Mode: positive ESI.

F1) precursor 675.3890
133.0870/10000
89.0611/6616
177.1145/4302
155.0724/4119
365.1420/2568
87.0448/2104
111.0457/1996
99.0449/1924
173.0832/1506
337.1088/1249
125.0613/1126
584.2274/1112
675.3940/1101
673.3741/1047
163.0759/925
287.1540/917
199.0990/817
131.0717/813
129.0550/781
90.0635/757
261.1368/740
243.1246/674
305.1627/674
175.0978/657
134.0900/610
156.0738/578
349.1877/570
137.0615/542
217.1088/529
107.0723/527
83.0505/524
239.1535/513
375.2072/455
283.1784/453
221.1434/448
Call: Small ions: 99.0449 C5H7O2+, 87.0448 C4H7O2+. Retention time: 206 s.

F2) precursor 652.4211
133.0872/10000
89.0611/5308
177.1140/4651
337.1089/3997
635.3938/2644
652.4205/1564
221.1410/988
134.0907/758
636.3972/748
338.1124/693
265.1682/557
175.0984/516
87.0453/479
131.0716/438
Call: Ion formula probably C32H62NO12+. This spectrum alone may not be enough to confirm it. Estimated probability 0.57. Retention time: 207 s.

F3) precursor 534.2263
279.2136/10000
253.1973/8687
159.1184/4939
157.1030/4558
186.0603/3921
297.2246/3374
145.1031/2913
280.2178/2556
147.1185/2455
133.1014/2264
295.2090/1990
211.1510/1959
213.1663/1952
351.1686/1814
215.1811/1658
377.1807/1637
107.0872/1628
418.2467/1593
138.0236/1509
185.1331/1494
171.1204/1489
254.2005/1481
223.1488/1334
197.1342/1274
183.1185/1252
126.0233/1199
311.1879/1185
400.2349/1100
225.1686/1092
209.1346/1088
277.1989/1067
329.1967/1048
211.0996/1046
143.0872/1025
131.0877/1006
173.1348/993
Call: Small ions: 133.1014 C10H13+. Retention time: 208 s.

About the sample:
Sample origin: Homo sapiens
Instrument: maXis
Preparation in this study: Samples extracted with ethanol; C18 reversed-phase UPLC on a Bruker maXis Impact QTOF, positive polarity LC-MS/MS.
Method: C18 RP-UPLC maXis Impact positive mode
Material: feces
Clinical group: healthy late preterm infant
Keywords: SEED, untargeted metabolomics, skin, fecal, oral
